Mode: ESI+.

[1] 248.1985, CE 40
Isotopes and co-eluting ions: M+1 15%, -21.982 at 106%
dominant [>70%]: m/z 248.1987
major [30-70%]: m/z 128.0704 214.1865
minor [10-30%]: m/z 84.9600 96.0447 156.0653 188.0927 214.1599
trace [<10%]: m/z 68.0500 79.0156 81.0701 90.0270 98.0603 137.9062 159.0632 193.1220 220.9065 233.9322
Composition C14H27NNaO+; not identified further. Another ion of the same compound would help confirm this. Much of the strong signal is not assigned to this ion. Observed at 8.4 min.

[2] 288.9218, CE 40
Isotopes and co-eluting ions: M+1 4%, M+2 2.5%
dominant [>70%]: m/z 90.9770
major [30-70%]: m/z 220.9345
Likely inorganic or metal-containing ion. A better scan would help confirm this. (p = 0.78). Observed at 8.4 min.

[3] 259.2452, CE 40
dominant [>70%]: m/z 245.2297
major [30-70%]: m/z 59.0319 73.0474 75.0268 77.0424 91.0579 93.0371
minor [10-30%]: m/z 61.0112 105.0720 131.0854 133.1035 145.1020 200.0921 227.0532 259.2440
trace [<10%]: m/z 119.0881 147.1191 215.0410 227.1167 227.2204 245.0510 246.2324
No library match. No formula scored well. The spectrum may be mixed. Observed at 8.4 min.

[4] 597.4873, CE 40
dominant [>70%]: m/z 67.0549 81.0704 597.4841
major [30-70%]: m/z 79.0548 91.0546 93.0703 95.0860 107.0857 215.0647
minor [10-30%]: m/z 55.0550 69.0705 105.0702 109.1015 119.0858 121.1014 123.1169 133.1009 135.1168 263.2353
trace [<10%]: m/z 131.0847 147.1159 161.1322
Best ion formula, uncertain: C39H65O4+. The spectrum may be mixed. Observed at 8.4 min.
Annotated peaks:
  m/z 597.4841 precursor
  m/z 161.1322 C12H17+
  m/z 135.1168 C10H15+
  m/z 133.1009 C10H13+
  m/z 123.1169 C9H15+
  m/z 121.1014 C9H13+
  m/z 119.0858 C9H11+
  m/z 109.1015 C8H13+
  m/z 107.0857 C8H11+
  m/z 105.0702 C8H9+
  m/z 95.0860 C7H11+
  m/z 93.0703 C7H9+
  m/z 91.0546 C7H7+
  m/z 81.0704 C6H9+
  m/z 79.0548 C6H7+
  m/z 69.0705 C5H9+
  m/z 67.0549 C5H7+
  m/z 55.0550 C4H7+

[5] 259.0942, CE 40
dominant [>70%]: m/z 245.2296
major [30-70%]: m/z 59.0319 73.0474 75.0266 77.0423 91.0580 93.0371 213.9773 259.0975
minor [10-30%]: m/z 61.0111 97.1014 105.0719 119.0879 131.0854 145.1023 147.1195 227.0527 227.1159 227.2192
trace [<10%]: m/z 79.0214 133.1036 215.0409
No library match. No formula scored well. Small ions: 131.0854 C10H11+, 97.1014 C7H13+. The spectrum may be mixed. Observed at 8.4 min.

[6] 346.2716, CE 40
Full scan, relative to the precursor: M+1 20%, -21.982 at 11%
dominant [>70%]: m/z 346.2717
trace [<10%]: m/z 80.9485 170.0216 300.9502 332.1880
Composition C20H37NNaO2+; not identified further. Another ion of the same compound would help confirm this. Observed at 8.4 min.

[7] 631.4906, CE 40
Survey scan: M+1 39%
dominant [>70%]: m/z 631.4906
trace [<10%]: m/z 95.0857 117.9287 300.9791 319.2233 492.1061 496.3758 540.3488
Composition C37H68NaO6+; not identified further. A better scan would help confirm this. Observed at 8.4 min.

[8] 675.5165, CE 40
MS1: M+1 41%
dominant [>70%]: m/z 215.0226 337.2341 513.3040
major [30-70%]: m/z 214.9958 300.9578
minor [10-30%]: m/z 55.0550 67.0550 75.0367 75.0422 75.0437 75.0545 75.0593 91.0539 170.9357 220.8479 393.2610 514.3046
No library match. No formula scored well. Small ions: 91.0539 C7H7+, 75.0437 C3H7O2+, 67.0550 C5H7+, 55.0550 C4H7+. Observed at 8.4 min.

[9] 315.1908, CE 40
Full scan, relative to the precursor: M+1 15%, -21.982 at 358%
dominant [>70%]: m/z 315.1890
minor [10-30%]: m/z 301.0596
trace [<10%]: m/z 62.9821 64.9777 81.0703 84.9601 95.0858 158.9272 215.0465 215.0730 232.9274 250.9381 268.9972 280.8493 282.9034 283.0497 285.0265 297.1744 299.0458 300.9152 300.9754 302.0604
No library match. No formula scored well. Small ions: 95.0858 C7H11+, 81.0703 C6H9+. Observed at 8.4 min.

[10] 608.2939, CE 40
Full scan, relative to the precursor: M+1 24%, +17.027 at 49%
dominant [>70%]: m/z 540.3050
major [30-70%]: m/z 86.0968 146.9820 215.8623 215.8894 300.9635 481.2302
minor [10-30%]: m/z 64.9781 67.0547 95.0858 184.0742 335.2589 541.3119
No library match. No formula scored well. Small ions: 95.0858 C7H11+, 86.0968 C5H12N+, 67.0547 C5H7+. Observed at 8.4 min.

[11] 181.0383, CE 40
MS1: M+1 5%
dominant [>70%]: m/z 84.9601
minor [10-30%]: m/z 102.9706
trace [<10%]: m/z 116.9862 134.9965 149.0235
Likely inorganic or metal-containing ion. (p = 0.80). Observed at 8.4 min.

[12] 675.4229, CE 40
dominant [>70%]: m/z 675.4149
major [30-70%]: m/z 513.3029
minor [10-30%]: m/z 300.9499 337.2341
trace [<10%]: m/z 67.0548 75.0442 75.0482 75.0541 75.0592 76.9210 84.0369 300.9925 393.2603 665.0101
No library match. No formula scored well. Small ions: 75.0442 C3H7O2+, 67.0548 C5H7+. The spectrum may be mixed. Observed at 8.4 min.

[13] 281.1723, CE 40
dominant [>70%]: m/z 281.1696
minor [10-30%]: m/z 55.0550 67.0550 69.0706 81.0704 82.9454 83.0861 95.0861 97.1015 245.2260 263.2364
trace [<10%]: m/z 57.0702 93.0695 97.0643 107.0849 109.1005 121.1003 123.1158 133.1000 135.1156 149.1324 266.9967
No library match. No formula scored well. Small ions: 97.1015 C7H13+, 95.0861 C7H11+, 83.0861 C6H11+, 81.0704 C6H9+, 69.0706 C5H9+, 67.0550 C5H7+, 57.0702 C4H9+, 55.0550 C4H7+. The spectrum may be mixed. Observed at 8.4 min.

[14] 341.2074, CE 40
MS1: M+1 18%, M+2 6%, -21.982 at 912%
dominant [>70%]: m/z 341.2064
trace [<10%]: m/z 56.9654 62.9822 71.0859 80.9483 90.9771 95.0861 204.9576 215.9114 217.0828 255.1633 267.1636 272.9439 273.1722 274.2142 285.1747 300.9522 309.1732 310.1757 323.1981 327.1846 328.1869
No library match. No formula scored well. Precursor loses H2O to 323.1981. Small ions: 95.0861 C7H11+, 71.0859 C5H11+. Observed at 8.4 min.

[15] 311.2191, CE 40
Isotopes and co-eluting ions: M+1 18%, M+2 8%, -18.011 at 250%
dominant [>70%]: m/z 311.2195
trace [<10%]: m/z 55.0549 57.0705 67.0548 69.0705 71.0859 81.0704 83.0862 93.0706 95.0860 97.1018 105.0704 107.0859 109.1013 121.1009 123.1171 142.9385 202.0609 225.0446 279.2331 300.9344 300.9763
Likely formula C16H32O4 ([M+Na]+, ion C16H32NaO4+). A better scan would help confirm this. (p = 0.75). Observed at 8.4 min.
Annotated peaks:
  m/z 311.2195 precursor
  m/z 123.1171 C9H15+
  m/z 121.1009 C9H13+
  m/z 109.1013 C8H13+
  m/z 107.0859 C8H11+
  m/z 105.0704 C8H9+
  m/z 97.1018 C7H13+
  m/z 95.0860 C7H11+
  m/z 93.0706 C7H9+
  m/z 83.0862 C6H11+
  m/z 81.0704 C6H9+
  m/z 71.0859 C5H11+
  m/z 69.0705 C5H9+
  m/z 67.0548 C5H7+
  m/z 57.0705 C4H9+
  m/z 55.0549 C4H7+

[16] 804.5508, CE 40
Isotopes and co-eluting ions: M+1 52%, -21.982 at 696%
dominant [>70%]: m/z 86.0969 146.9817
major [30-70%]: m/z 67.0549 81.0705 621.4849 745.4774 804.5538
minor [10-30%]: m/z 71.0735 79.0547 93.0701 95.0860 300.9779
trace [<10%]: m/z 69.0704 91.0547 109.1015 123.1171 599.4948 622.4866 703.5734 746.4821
A weak lead: PC 36:4, C44H80NO8P, [M+Na]+. (p = 0.59). Observed at 8.4 min.
Annotated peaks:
  m/z 804.5538 precursor
  m/z 745.4774 C41H71NaO8P+
  m/z 146.9817 C2H5NaO4P+
  m/z 123.1171 C9H15+
  m/z 109.1015 C8H13+
  m/z 95.0860 C7H11+
  m/z 93.0701 C7H9+
  m/z 91.0547 C7H7+
  m/z 86.0969 C5H12N+
  m/z 81.0705 C6H9+
  m/z 79.0547 C6H7+
  m/z 69.0704 C5H9+
  m/z 67.0549 C5H7+

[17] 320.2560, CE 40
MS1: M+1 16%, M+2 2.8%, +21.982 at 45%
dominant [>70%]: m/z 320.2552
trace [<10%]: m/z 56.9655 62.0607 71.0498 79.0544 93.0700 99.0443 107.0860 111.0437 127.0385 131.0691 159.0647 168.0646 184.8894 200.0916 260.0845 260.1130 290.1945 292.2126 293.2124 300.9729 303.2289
Composition C18H35NNaO2+; not identified further. Another ion of the same compound would help confirm this. Observed at 8.5 min.

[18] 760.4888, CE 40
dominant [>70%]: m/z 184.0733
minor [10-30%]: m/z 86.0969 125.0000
Best ion formula, uncertain: C41H72NNaO8P+. Likely class: Glycerophospholipids. A better scan would help confirm this. (p = 0.85) The spectrum may be mixed. Observed at 8.5 min.
Annotated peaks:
  m/z 86.0969 C5H12N+

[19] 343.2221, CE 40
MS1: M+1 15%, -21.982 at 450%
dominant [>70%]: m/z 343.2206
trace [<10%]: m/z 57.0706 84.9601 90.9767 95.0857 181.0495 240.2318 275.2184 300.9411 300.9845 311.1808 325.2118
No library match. No formula scored well. Precursor loses H2O to 325.2118. Small ions: 95.0857 C7H11+, 57.0706 C4H9+. Observed at 8.5 min.

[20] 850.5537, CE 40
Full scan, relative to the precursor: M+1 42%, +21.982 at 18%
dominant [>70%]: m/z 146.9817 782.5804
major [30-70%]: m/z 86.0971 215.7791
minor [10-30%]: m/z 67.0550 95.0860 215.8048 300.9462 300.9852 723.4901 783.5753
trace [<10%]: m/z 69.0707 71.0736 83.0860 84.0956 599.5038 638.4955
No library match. No formula scored well. Small ions: 95.0860 C7H11+, 86.0971 C5H12N+, 83.0860 C6H11+, 69.0707 C5H9+, 67.0550 C5H7+. Observed at 8.5 min.

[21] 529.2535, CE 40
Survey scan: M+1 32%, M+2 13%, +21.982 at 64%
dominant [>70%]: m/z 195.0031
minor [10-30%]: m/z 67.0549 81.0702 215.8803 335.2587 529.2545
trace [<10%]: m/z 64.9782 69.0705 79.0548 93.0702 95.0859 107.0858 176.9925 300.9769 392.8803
A weak lead: LPG 18:3, C24H43O9P, [M+Na]+. (p = 0.61). Observed at 8.5 min.
Annotated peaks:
  m/z 529.2545 precursor
  m/z 335.2587 C21H35O3+
  m/z 195.0031 C3H9NaO6P+
  m/z 176.9925 C3H7NaO5P+
  m/z 107.0858 C8H11+
  m/z 95.0859 C7H11+
  m/z 93.0702 C7H9+
  m/z 81.0702 C6H9+
  m/z 79.0548 C6H7+
  m/z 69.0705 C5H9+
  m/z 67.0549 C5H7+

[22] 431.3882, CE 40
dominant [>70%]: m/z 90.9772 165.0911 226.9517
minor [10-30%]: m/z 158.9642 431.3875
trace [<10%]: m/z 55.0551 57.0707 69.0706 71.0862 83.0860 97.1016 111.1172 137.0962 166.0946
[M+H]+ of C29H50O2; probably alpha-Tocopherol, Cc1c(C)c2c(c(C)c1O)CCC(C)(CCCC(C)CCCC(C)CCCC(C)C)O2 or a near isomer. Much of the strong signal is not assigned to this ion. The spectrum may be mixed. Observed at 8.5 min.

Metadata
Species: Triticum aestivum
Mass spectrometer: Thermo Q Exactive HF-X Orbitrap
Sample metadata: strain: Zhoumai 22; method: positive polarity, C18; material: grain; extract: 80% methanol; sample source: wheat grains; cultivar: ZM22
Dataset: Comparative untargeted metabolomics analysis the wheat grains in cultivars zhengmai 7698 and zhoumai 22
